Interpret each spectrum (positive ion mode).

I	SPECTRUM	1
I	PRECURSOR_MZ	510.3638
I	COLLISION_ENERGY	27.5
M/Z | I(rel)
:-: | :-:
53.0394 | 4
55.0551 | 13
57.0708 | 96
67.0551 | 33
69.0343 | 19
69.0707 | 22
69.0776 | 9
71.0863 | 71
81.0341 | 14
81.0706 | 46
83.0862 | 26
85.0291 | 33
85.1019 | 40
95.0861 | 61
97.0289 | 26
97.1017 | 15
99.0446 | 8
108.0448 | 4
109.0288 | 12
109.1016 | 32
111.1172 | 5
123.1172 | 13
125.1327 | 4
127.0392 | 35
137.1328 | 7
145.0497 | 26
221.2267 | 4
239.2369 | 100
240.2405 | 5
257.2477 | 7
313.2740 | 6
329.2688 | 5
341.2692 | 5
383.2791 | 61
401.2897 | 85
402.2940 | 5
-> Tentatively CCCCCCCCCCCCCCCC(=O)OCC1OC(OCC(O)CO)C(O)C(O)C1O or a related isomer (C25H48O9, [M+NH4]+).
Chance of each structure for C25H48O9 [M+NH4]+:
CCCCCCCCCCCCCCCC(=O)OCC1OC(OCC(O)CO)C(O)C(O)C1O 23%
something else 77%
Peak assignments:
55.0551: C4H7+
57.0708: C4H9+
67.0551: C5H7+
69.0343: C4H5O+
69.0707: C5H9+
71.0863: C5H11+
81.0341: C5H5O+
81.0706: C6H9+
83.0862: C6H11+
85.0291: C4H5O2+
85.1019: C6H13+
95.0861: C7H11+
97.0289: C5H5O2+
97.1017: C7H13+
99.0446: C5H7O2+
109.0288: C6H5O2+
109.1016: C8H13+
111.1172: C8H15+
123.1172: C9H15+
125.1327: C9H17+
127.0392: C6H7O3+
137.1328: C10H17+
145.0497: C6H9O4+
239.2369: C16H31O+
257.2477: C16H33O2+
313.2740: C19H37O3+
329.2688: C19H37O4+
383.2791: C22H39O5+
401.2897: C22H41O6+

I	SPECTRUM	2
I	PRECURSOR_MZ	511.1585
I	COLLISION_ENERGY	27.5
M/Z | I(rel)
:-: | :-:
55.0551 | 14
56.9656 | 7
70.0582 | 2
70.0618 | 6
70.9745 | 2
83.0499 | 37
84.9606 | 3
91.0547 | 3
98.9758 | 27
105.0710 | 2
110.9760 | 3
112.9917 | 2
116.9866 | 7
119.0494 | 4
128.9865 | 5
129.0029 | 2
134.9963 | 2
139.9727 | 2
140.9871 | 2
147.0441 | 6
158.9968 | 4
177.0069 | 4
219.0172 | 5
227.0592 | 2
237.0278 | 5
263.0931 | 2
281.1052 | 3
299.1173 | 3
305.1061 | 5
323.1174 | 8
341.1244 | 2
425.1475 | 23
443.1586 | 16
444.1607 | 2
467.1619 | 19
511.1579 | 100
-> Low-mass fragments fit 91.0547 C7H7+, 83.0499 C5H7O+.

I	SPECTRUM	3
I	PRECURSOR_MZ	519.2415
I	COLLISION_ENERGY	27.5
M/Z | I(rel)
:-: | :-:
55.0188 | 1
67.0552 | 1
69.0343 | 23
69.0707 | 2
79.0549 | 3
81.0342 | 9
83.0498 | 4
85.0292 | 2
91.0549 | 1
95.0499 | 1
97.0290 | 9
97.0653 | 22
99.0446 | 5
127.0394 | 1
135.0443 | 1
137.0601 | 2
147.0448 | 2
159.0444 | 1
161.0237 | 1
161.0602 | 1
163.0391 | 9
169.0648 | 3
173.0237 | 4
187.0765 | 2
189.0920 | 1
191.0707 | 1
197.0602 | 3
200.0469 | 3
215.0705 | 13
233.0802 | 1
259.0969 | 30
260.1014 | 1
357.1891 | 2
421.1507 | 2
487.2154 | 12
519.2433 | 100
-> Mass differences fit CH4O to 487.2154. Low-mass fragments fit 99.0446 C5H7O2+, 97.0653 C6H9O+, 97.0290 C5H5O2+, 95.0499 C6H7O+, 91.0549 C7H7+, 85.0292 C4H5O2+, 83.0498 C5H7O+, 81.0342 C5H5O+, 79.0549 C6H7+.

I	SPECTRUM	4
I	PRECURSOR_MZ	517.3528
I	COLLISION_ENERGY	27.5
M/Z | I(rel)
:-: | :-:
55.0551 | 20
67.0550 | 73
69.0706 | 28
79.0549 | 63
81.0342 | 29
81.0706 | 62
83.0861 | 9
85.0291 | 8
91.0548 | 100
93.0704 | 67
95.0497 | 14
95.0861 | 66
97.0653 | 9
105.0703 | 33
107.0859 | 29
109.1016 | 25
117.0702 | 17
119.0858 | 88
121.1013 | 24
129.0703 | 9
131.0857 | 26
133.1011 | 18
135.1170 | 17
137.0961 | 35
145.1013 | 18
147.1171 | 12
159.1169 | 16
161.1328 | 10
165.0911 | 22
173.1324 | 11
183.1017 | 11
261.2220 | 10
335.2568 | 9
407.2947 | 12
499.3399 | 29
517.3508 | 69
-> Tentative composition C31H49O6+.
Peak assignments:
55.0551: C4H7+
67.0550: C5H7+
69.0706: C5H9+
79.0549: C6H7+
81.0342: C5H5O+
81.0706: C6H9+
83.0861: C6H11+
85.0291: C4H5O2+
91.0548: C7H7+
93.0704: C7H9+
95.0497: C6H7O+
95.0861: C7H11+
97.0653: C6H9O+
105.0703: C8H9+
107.0859: C8H11+
109.1016: C8H13+
117.0702: C9H9+
119.0858: C9H11+
121.1013: C9H13+
129.0703: C10H9+
131.0857: C10H11+
133.1011: C10H13+
135.1170: C10H15+
137.0961: C9H13O+
145.1013: C11H13+
147.1171: C11H15+
159.1169: C12H15+
161.1328: C12H17+
165.0911: C10H13O2+
173.1324: C13H17+
183.1017: C10H15O3+
261.2220: C18H29O+
407.2947: C28H39O2+
517.3508: C31H49O6+ (precursor)

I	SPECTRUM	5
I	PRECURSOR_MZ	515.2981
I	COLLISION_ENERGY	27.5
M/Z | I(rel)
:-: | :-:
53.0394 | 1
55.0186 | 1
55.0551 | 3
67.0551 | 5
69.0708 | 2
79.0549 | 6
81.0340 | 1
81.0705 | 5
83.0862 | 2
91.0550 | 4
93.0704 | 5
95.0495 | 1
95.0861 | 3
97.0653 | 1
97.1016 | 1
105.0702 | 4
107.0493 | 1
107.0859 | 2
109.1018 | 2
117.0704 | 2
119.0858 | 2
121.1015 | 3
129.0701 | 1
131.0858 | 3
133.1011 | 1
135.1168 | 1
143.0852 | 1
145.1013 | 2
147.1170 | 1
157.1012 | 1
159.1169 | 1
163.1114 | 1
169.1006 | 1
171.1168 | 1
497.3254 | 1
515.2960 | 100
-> Low-mass fragments fit 171.1168 C13H15+, 159.1169 C12H15+, 157.1012 C12H13+, 147.1170 C11H15+, 145.1013 C11H13+, 135.1168 C10H15+, 133.1011 C10H13+, 131.0858 C10H11+, 129.0701 C10H9+, 121.1015 C9H13+, 119.0858 C9H11+, 117.0704 C9H9+, 109.1018 C8H13+, 107.0859 C8H11+, 107.0493 C7H7O+, 105.0702 C8H9+, 97.1016 C7H13+, 97.0653 C6H9O+, 95.0861 C7H11+, 95.0495 C6H7O+, 93.0704 C7H9+, 91.0550 C7H7+, 83.0862 C6H11+, 81.0705 C6H9+, 81.0340 C5H5O+, 79.0549 C6H7+, 55.0186 C3H3O+. Commonly read as 91.0550 (benzyl or tropylium), though other structures fit. Candidate ion formulas, none certain: C23H48O10P+, score 0.33; C28H44NaO7+, score 0.12.

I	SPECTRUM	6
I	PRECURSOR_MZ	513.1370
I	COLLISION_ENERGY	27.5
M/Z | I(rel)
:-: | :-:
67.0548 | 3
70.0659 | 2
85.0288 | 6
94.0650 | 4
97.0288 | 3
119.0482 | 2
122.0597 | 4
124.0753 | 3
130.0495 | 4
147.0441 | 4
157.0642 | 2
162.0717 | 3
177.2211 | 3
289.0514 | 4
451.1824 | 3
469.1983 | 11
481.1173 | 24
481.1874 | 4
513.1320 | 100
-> Low-mass fragments fit 97.0288 C5H5O2+, 94.0650 C6H8N+, 85.0288 C4H5O2+, 67.0548 C5H7+.

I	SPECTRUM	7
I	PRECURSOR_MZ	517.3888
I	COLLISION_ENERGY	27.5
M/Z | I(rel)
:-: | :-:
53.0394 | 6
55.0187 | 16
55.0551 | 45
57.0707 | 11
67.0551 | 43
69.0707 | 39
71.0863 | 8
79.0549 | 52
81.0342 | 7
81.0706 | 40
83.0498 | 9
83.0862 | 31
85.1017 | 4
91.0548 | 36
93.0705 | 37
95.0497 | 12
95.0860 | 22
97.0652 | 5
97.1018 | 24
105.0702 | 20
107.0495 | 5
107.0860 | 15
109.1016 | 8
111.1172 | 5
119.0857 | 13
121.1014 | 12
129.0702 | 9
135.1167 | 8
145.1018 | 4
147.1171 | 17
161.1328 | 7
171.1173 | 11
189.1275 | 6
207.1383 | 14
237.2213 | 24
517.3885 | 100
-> Tentative composition C32H53O5+.
Peak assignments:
53.0394: C4H5+
55.0187: C3H3O+
55.0551: C4H7+
57.0707: C4H9+
67.0551: C5H7+
69.0707: C5H9+
71.0863: C5H11+
79.0549: C6H7+
81.0342: C5H5O+
81.0706: C6H9+
83.0498: C5H7O+
83.0862: C6H11+
85.1017: C6H13+
91.0548: C7H7+
93.0705: C7H9+
95.0497: C6H7O+
95.0860: C7H11+
97.0652: C6H9O+
97.1018: C7H13+
105.0702: C8H9+
107.0495: C7H7O+
107.0860: C8H11+
109.1016: C8H13+
111.1172: C8H15+
119.0857: C9H11+
121.1014: C9H13+
129.0702: C10H9+
135.1167: C10H15+
145.1018: C11H13+
147.1171: C11H15+
161.1328: C12H17+
171.1173: C13H15+
189.1275: C13H17O+
207.1383: C13H19O2+
237.2213: C16H29O+
517.3885: C32H53O5+ (precursor)

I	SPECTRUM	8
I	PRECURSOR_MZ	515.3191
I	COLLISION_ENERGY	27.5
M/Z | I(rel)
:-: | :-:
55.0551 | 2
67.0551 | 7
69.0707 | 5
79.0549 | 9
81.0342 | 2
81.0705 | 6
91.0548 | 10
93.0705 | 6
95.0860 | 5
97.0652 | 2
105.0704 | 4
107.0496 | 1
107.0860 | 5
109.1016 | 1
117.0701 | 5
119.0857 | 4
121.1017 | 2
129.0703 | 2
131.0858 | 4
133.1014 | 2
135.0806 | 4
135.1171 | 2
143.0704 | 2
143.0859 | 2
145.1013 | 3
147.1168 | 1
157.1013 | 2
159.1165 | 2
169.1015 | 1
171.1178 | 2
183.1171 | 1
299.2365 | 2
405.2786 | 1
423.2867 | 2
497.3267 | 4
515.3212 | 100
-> Low-mass fragments fit 171.1178 C13H15+, 169.1015 C13H13+, 157.1013 C12H13+, 147.1168 C11H15+, 145.1013 C11H13+, 143.0859 C11H11+, 143.0704 C7H11O3+, 135.1171 C10H15+, 135.0806 C9H11O+, 133.1014 C10H13+, 131.0858 C10H11+, 129.0703 C10H9+, 121.1017 C9H13+, 119.0857 C9H11+, 117.0701 C9H9+, 109.1016 C8H13+, 107.0860 C8H11+, 107.0496 C7H7O+, 105.0704 C8H9+, 97.0652 C6H9O+, 95.0860 C7H11+, 93.0705 C7H9+, 91.0548 C7H7+, 81.0705 C6H9+, 81.0342 C5H5O+, 79.0549 C6H7+. Commonly read as 91.0548 (benzyl or tropylium), though other structures fit.

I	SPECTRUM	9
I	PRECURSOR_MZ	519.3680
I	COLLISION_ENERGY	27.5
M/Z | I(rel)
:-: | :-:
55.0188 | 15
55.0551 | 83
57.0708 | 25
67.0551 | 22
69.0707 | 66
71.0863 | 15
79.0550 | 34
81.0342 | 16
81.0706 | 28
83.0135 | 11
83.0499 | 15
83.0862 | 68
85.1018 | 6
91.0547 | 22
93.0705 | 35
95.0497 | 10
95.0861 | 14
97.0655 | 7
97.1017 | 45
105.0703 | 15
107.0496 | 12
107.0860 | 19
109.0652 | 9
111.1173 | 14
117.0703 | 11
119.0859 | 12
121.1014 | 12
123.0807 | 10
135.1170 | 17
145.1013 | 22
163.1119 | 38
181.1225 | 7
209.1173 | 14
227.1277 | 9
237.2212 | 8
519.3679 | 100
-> Tentative composition C31H51O6+.
Peak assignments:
55.0188: C3H3O+
55.0551: C4H7+
57.0708: C4H9+
67.0551: C5H7+
69.0707: C5H9+
71.0863: C5H11+
79.0550: C6H7+
81.0342: C5H5O+
81.0706: C6H9+
83.0135: C4H3O2+
83.0499: C5H7O+
83.0862: C6H11+
85.1018: C6H13+
91.0547: C7H7+
93.0705: C7H9+
95.0497: C6H7O+
95.0861: C7H11+
97.0655: C6H9O+
97.1017: C7H13+
105.0703: C8H9+
107.0496: C7H7O+
107.0860: C8H11+
109.0652: C7H9O+
111.1173: C8H15+
117.0703: C9H9+
119.0859: C9H11+
121.1014: C9H13+
123.0807: C8H11O+
135.1170: C10H15+
145.1013: C11H13+
163.1119: C11H15O+
181.1225: C11H17O2+
209.1173: C12H17O3+
227.1277: C12H19O4+
237.2212: C16H29O+
519.3679: C31H51O6+ (precursor)

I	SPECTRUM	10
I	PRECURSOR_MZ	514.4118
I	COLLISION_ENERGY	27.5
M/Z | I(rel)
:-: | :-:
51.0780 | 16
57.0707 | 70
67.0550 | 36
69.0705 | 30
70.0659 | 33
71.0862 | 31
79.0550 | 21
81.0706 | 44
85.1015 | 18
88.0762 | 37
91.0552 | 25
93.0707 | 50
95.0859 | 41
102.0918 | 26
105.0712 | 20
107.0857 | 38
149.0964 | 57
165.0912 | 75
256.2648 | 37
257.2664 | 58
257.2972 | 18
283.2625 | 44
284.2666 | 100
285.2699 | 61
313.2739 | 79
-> The ion is C29H56NO6+.
Peak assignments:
57.0707: C4H9+
67.0550: C5H7+
69.0705: C5H9+
71.0862: C5H11+
79.0550: C6H7+
81.0706: C6H9+
85.1015: C6H13+
91.0552: C7H7+
93.0707: C7H9+
95.0859: C7H11+
107.0857: C8H11+
149.0964: C10H13O+
165.0912: C10H13O2+
256.2648: C16H34NO+
313.2739: C19H37O3+

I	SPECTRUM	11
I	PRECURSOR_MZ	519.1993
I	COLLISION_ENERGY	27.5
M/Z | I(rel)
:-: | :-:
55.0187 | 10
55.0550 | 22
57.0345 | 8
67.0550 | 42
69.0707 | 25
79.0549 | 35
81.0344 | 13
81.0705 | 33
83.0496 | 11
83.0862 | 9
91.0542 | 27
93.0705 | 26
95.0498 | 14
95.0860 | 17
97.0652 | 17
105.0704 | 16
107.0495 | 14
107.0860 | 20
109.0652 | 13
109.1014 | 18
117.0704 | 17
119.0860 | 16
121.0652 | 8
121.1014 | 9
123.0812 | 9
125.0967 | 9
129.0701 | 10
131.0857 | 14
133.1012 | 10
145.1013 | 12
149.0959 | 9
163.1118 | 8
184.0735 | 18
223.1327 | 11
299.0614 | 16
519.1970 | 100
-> Low-mass fragments fit 163.1118 C11H15O+, 145.1013 C11H13+, 133.1012 C10H13+, 131.0857 C10H11+, 129.0701 C10H9+, 125.0967 C8H13O+, 123.0812 C8H11O+, 121.1014 C9H13+, 121.0652 C8H9O+, 119.0860 C9H11+, 117.0704 C9H9+, 109.1014 C8H13+, 109.0652 C7H9O+, 107.0860 C8H11+, 107.0495 C7H7O+, 105.0704 C8H9+, 97.0652 C6H9O+, 95.0860 C7H11+, 95.0498 C6H7O+, 93.0705 C7H9+, 91.0542 C7H7+, 83.0862 C6H11+, 83.0496 C5H7O+, 81.0705 C6H9+, 79.0549 C6H7+. Commonly read as 91.0542 (benzyl or tropylium), though other structures fit.

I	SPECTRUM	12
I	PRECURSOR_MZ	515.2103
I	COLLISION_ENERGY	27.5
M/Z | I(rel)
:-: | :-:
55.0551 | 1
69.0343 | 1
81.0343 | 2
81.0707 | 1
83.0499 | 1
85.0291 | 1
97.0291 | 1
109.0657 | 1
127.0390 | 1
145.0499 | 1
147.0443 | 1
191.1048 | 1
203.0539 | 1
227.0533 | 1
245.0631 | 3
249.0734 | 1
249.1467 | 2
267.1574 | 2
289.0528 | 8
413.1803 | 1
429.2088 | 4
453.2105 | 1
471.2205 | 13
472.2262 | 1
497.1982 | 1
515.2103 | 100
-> Ion C22H36NaO12+, likely [M+Na]+ of C22H36O12; structure open.
Peak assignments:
55.0551: C4H7+
69.0343: C4H5O+
81.0343: C5H5O+
81.0707: C6H9+
83.0499: C5H7O+
85.0291: C4H5O2+
97.0291: C5H5O2+
127.0390: C6H7O3+
145.0499: C6H9O4+
147.0443: C9H7O2+
191.1048: C10H16NaO2+
203.0539: C6H12NaO6+
227.0533: C8H12NaO6+
245.0631: C8H14NaO7+
249.1467: C13H22NaO3+
267.1574: C13H24NaO4+
289.0528: C9H14NaO9+
453.2105: C21H34NaO9+ (CH2O3 lost)
471.2205: C21H36NaO10+ (CO2 lost)
515.2103: C22H36NaO12+ (precursor)

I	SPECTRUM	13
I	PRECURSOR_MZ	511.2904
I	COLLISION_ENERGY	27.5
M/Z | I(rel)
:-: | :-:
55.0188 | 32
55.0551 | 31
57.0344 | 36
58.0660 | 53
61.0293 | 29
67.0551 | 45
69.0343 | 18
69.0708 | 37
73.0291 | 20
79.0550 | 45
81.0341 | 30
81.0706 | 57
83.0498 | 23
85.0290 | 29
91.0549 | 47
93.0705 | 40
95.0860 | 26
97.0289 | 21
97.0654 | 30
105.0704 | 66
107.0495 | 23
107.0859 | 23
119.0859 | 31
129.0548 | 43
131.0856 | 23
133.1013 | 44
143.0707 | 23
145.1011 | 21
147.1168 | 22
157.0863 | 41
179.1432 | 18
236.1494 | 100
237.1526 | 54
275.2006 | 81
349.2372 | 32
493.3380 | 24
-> Tentative composition C27H43O9+.
Peak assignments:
55.0188: C3H3O+
55.0551: C4H7+
57.0344: C3H5O+
61.0293: C2H5O2+
67.0551: C5H7+
69.0343: C4H5O+
69.0708: C5H9+
73.0291: C3H5O2+
79.0550: C6H7+
81.0341: C5H5O+
81.0706: C6H9+
83.0498: C5H7O+
85.0290: C4H5O2+
91.0549: C7H7+
93.0705: C7H9+
95.0860: C7H11+
97.0289: C5H5O2+
97.0654: C6H9O+
105.0704: C8H9+
107.0495: C7H7O+
107.0859: C8H11+
119.0859: C9H11+
129.0548: C6H9O3+
131.0856: C10H11+
133.1013: C10H13+
143.0707: C7H11O3+
145.1011: C11H13+
147.1168: C11H15+
157.0863: C8H13O3+
179.1432: C12H19O+
275.2006: C18H27O2+
349.2372: C21H33O4+

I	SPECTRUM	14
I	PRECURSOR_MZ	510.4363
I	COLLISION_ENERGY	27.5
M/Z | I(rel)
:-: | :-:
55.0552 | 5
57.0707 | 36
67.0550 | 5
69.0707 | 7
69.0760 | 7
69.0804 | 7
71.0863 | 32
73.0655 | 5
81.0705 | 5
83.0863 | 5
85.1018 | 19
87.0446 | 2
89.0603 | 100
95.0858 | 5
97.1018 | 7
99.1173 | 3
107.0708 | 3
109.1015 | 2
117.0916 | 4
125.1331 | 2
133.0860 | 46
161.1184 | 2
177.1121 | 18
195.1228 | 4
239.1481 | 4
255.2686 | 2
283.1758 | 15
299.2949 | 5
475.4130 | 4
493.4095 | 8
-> Tentatively CCCCCCCCCCCCCCCOCCOCCOCCOCCOCCOCCO or a related isomer (C27H56O7, [M+NH4]+).
Chance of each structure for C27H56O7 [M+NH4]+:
CCCCCCCCCCCCCCCOCCOCCOCCOCCOCCOCCO 63%
something else 37%
Peak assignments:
55.0552: C4H7+
57.0707: C4H9+
67.0550: C5H7+
69.0707: C5H9+
71.0863: C5H11+
73.0655: C4H9O+
81.0705: C6H9+
83.0863: C6H11+
85.1018: C6H13+
95.0858: C7H11+
97.1018: C7H13+
195.1228: C8H19O5+
283.1758: C12H27O7+
493.4095: C27H57O7+ (NH3 lost)

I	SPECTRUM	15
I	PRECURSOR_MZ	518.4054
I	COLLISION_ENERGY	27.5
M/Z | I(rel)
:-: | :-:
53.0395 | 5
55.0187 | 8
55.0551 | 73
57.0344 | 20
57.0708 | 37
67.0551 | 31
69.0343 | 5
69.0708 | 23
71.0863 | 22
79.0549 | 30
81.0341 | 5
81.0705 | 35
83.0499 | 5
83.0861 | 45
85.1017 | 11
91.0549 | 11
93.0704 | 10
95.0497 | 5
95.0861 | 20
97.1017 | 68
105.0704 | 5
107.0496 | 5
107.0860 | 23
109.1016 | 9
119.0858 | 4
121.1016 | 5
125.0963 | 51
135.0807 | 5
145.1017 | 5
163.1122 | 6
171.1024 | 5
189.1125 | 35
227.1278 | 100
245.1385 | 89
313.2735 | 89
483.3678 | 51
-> Tentative composition C28H56NO7+.
Peak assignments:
53.0395: C4H5+
55.0187: C3H3O+
55.0551: C4H7+
57.0344: C3H5O+
57.0708: C4H9+
67.0551: C5H7+
69.0343: C4H5O+
69.0708: C5H9+
71.0863: C5H11+
79.0549: C6H7+
81.0341: C5H5O+
81.0705: C6H9+
83.0499: C5H7O+
83.0861: C6H11+
85.1017: C6H13+
91.0549: C7H7+
93.0704: C7H9+
95.0497: C6H7O+
95.0861: C7H11+
97.1017: C7H13+
105.0704: C8H9+
107.0496: C7H7O+
107.0860: C8H11+
109.1016: C8H13+
119.0858: C9H11+
121.1016: C9H13+
125.0963: C8H13O+
135.0807: C9H11O+
145.1017: C11H13+
163.1122: C11H15O+
171.1024: C9H15O3+
189.1125: C9H17O4+
227.1278: C12H19O4+
245.1385: C12H21O5+
313.2735: C19H37O3+
483.3678: C28H51O6+ (H2O + NH3 lost)

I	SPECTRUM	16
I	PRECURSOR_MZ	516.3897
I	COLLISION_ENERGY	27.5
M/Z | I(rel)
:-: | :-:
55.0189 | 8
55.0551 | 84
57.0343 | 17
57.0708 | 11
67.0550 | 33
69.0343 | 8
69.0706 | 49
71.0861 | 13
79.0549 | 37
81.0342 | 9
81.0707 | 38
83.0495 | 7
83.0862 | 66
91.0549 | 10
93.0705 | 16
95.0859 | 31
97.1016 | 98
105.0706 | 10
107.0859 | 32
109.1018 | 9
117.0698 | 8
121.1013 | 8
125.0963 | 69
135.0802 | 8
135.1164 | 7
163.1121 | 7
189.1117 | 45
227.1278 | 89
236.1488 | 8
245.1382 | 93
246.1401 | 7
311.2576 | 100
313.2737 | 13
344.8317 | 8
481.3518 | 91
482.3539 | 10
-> The ion is C28H54NO7+.
Peak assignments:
55.0189: C3H3O+
55.0551: C4H7+
57.0343: C3H5O+
57.0708: C4H9+
67.0550: C5H7+
69.0343: C4H5O+
69.0706: C5H9+
71.0861: C5H11+
79.0549: C6H7+
81.0342: C5H5O+
81.0707: C6H9+
83.0495: C5H7O+
83.0862: C6H11+
91.0549: C7H7+
93.0705: C7H9+
95.0859: C7H11+
97.1016: C7H13+
105.0706: C8H9+
107.0859: C8H11+
109.1018: C8H13+
117.0698: C9H9+
121.1013: C9H13+
125.0963: C8H13O+
135.0802: C9H11O+
135.1164: C10H15+
163.1121: C11H15O+
189.1117: C9H17O4+
227.1278: C12H19O4+
245.1382: C12H21O5+
313.2737: C19H37O3+

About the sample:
Source given for the study: Lygodium japonicum
Instrument: Q Exactive
Project: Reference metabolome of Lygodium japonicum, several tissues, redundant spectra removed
